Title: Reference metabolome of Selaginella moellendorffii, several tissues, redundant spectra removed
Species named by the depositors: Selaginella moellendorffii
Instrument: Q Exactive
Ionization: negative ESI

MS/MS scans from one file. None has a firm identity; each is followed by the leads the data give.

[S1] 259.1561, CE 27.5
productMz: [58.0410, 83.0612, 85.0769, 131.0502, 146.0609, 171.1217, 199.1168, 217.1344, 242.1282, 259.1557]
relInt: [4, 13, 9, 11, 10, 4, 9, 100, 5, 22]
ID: Ion C14H19N4O-, likely [M-H]- of C14H20N4O; structure open. Estimated probability 0.81.
Peak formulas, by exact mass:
- 259.1557 C14H19N4O- precursor
- 217.1344 C13H17N2O-
- 146.0609 C9H8NO-
- 131.0502 C9H7O-
- 85.0769 C4H9N2-
- 83.0612 C4H7N2-
Structure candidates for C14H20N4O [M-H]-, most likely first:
- N-[4-(diaminomethylideneamino)butyl]-3-phenylprop-2-enamide, N=C(N)NCCCCNC(=O)C=Cc1ccccc1 (in silico), p=0.16
- other, p=0.84

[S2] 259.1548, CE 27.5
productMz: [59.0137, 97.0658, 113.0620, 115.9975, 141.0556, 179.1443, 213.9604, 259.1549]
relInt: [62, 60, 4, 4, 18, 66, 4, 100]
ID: Ion C13H23O5-, likely [M-H]- of C13H24O5; structure open. Estimated probability 0.77.
Peak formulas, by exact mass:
- 259.1549 C13H23O5- precursor
- 179.1443 C12H19O-
- 141.0556 C7H9O3-
- 97.0658 C6H9O-
- 59.0137 C2H3O2-

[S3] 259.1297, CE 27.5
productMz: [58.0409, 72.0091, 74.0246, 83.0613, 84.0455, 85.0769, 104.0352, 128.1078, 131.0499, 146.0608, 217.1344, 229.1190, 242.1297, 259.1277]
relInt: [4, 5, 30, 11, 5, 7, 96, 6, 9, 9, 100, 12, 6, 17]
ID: Mass differences fit CH2O to 229.1190. By mass alone: 104.0352 C3H6NO3-, 85.0769 C4H9N2-, 84.0455 C4H6NO-, 83.0613 C4H7N2-, 74.0246 C2H4NO2-.
